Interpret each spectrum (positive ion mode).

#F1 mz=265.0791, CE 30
55.0082, 3%; 73.0287, 4% [C3H5O2+]; 100.0757, 22% [C5H10NO+]; 111.8534, 4%; 120.0809, 100% [C8H10N+];
149.0321, 25% [C5H6N2NaO2+]; 166.0862, 69% [C9H12NO2+]; 167.0891, 4%; 176.0148, 9%; 238.0153, 8%;
265.0804, 39% [C10H14N2NaO5+ (precursor)]
[M+Na]+ of C10H14N2O5; best candidate, uncertain: Thymidine, Cc1cn(C2CC(O)C(CO)O2)c(=O)[nH]c1=O. Confidence 0.67. The spectrum may be mixed. Observed at 154 s.
Structure candidates for C10H14N2O5 [M+Na]+, most likely first: 0.67 Thymidine, Cc1cn(C2CC(O)C(CO)O2)c(=O)[nH]c1=O; 0.33 none of these

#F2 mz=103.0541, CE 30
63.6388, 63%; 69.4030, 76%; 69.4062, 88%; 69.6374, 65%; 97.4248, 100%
Composition C8H7+; not identified further. May be an in-source fragment. Much of the strong signal is not assigned to this ion. Observed at 155 s.

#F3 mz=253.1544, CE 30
55.0551, 1%; 72.0813, 73% [C4H10N+ from *CCCCN]; 73.0847, 2%; 89.0599, 2%; 89.1077, 3%;
98.9843, 4%; 103.0390, 3%; 114.0914, 1%; 123.0440, 38% [C7H7O2+ from *Cc1ccc(O)c(O)c1]; 124.0476, 1%;
137.0599, 2%; 165.0547, 34% [C9H9O3+ from *C(=O)CCc1ccc(O)c(O)c1]; 166.0580, 1%; 194.0815, 1%; 236.1283, 100% [C13H18NO3+];
237.1313, 6%; 253.1547, 82% [C13H21N2O3+ (precursor)]
Likely N-(4-aminobutyl)-3-(3,4-dihydroxyphenyl)propanimidic acid, NCCCCNC(=O)CCc1ccc(O)c(O)c1 (C13H20N2O3, [M+H]+). Likely class: Phenols. Confidence 0.77. Observed at 155 s.
Structure candidates for C13H20N2O3 [M+H]+, most likely first: 0.77 N-(4-aminobutyl)-3-(3,4-dihydroxyphenyl)propanimidic acid, NCCCCNC(=O)CCc1ccc(O)c(O)c1; 0.23 none of these

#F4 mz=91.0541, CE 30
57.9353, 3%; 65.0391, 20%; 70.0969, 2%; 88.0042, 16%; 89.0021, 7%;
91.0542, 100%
Ion formula probably C7H7+. This scan alone may not settle the call. Observed at 156 s.

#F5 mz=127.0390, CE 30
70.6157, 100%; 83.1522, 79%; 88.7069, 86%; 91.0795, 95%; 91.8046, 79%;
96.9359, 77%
Ion formula probably C6H7O3+. This scan alone may not settle the call. Much of the strong signal is not assigned to this ion. The spectrum may be mixed. Observed at 156 s.

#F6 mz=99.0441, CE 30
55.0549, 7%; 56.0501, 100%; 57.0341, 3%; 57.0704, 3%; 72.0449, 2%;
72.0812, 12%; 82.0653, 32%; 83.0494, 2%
Ion formula probably C5H7O2+. May be an in-source fragment. Much of the strong signal is not assigned to this ion. The spectrum may be mixed. Observed at 157 s.

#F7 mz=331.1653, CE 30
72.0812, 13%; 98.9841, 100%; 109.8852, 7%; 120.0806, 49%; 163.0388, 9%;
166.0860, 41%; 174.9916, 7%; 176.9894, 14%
Composition C18H23N2O4+; not identified further. Much of the strong signal is not assigned to this ion. Observed at 157 s.

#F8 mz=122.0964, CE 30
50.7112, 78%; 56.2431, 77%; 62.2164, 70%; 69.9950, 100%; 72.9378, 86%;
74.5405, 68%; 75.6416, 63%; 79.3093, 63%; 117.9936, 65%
Composition C8H12N+; not identified further. May be an in-source fragment. Much of the strong signal is not assigned to this ion. The spectrum may be mixed. Observed at 157 s.

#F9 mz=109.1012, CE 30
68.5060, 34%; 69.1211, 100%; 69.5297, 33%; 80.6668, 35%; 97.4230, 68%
Ion formula probably C8H13+. This ion alone may not settle the call. Much of the strong signal is not assigned to this ion. Observed at 158 s.

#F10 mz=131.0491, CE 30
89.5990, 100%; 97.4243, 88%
Ion formula probably C9H7O+. This scan alone may not settle the call. Much of the strong signal is not assigned to this ion. Observed at 159 s.

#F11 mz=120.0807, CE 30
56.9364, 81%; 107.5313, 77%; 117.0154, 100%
Ion formula probably C8H10N+. May be an in-source fragment. Much of the strong signal is not assigned to this ion. Observed at 159 s.

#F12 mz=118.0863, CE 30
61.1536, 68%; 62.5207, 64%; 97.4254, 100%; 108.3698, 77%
Ion formula probably C5H12NO2+. This scan alone may not settle the call. Much of the strong signal is not assigned to this ion. Observed at 159 s.

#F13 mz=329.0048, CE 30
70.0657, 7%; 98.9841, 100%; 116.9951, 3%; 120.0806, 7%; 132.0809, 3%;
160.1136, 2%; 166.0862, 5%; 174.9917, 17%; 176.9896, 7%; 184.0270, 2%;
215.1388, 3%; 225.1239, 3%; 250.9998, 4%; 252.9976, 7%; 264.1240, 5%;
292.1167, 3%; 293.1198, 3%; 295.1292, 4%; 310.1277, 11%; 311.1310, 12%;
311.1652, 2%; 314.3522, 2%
Ion formula probably C9H19Cl3O4P+. What was isolated is the M+2 isotope of that ion. Confidence 0.75. Observed at 160 s.

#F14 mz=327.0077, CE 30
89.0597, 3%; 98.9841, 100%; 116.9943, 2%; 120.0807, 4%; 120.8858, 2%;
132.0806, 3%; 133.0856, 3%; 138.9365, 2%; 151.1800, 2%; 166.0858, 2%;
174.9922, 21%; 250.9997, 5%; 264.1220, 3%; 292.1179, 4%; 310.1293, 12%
Ion formula probably C9H19Cl3O4P+. Confidence 0.80. Observed at 161 s.
Structure candidates for C9H18Cl3O4P [M+H]+, most likely first: 0.19 Tris(2-chloropropyl) phosphate, CC(Cl)COP(=O)(OCC(C)Cl)OCC(C)Cl; 0.17 Tris(1-chloro-2-propyl)phosphate, CC(CCl)OP(=O)(OC(C)CCl)OC(C)CCl; 0.06 bis(1-chloropropan-2-yl) 2-chloropropyl phosphate, CC(Cl)COP(=O)(OC(C)CCl)OC(C)CCl; 0.04 1-chloropropan-2-yl bis(2-chloropropyl) phosphate, CC(Cl)COP(=O)(OCC(C)Cl)OC(C)CCl; 0.04 Tris(3-chloropropyl) phosphate, O=P(OCCCCl)(OCCCCl)OCCCCl; 0.50 none of these

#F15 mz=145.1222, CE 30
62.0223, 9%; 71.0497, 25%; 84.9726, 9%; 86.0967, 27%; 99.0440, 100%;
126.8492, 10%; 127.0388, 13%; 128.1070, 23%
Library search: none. Formula: undetermined. Low-mass fragments fit 86.0967 C5H12N+, 71.0497 C4H7O+. Often a marker: 86.0967 (leucine or isoleucine immonium); isomers are possible. The spectrum may be mixed. Observed at 161 s.

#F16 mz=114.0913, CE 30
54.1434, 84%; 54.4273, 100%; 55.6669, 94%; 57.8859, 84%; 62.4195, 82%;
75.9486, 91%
Ion formula probably C6H12NO+. This scan alone may not settle the call. Much of the strong signal is not assigned to this ion. Observed at 162 s.

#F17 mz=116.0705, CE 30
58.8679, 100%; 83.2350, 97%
Ion formula probably C5H10NO2+. This scan alone may not settle the call. Much of the strong signal is not assigned to this ion. Observed at 162 s.

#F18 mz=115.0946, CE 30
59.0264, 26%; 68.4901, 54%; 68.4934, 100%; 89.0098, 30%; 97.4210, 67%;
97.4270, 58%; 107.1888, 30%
Ion formula probably C6H12NO+. What was isolated is the M+1 isotope of that ion. The spectrum may be mixed. Observed at 163 s.

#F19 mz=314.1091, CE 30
50.9206, 2%; 59.9500, 2%; 140.0566, 5%; 145.8200, 2%; 168.0514, 100% [C5H6N5O2+];
254.1011, 3%; 314.1105, 5% [C11H16N5O6+ (precursor)]
Ion formula probably C11H16N5O6+. Confidence 0.64. Observed at 163 s.
Structure candidates for C11H15N5O6 [M+H]+, most likely first: 0.17 COCC1OC(n2c(=O)[nH]c3c(=O)[nH]c(N)nc32)C(O)C1O; 0.06 COC1C(O)C(CO)OC1n1c(=O)[nH]c2c(=O)[nH]c(N)nc21; 0.05 CC1(O)C(O)C(CO)OC1n1c(=O)[nH]c2c(=O)[nH]c(N)nc21; 0.05 COC1C(O)C(CO)OC1n1c(=O)[nH]c2c(N)[nH]c(=O)nc21; 0.67 none of these

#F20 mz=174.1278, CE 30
57.0705, 2% [C4H9+]; 60.0077, 2%; 87.0440, 4%; 98.9838, 2%; 105.9337, 2%;
106.0650, 2% [C7H8N+]; 118.0649, 5% [C8H8N+]; 119.9198, 1%; 128.0158, 1%; 130.0324, 2%;
130.0650, 2% [C9H8N+]; 132.0805, 18% [C9H10N+]; 144.0800, 3% [C10H10N+]; 145.0884, 3% [C10H11N+•]; 146.0961, 2% [C10H12N+];
159.1040, 6% [C11H13N+•]; 174.1276, 100% [C12H16N+ (precursor)]
[M+H]+ of C12H15N; best candidate, uncertain: 2,2,4-Trimethyl-1,2-dihydroquinoline, CC1=CC(C)(C)Nc2ccccc21. Confidence 0.62. Observed at 164 s.
Structure candidates for C12H15N [M+H]+, most likely first: 0.62 2,2,4-Trimethyl-1,2-dihydroquinoline, CC1=CC(C)(C)Nc2ccccc21; 0.38 none of these

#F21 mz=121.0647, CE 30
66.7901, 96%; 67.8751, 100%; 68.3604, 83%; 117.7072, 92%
Ion formula probably C8H9O+. May be an in-source fragment. Much of the strong signal is not assigned to this ion. The spectrum may be mixed. Observed at 165 s.

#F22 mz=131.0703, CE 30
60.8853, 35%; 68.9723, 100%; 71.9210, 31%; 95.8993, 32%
Ion formula probably C6H11O3+. Much of the strong signal is not assigned to this ion. The spectrum may be mixed. Observed at 166 s.

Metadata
Mass spectrometer: Thermo Scientific Q Exactive Plus
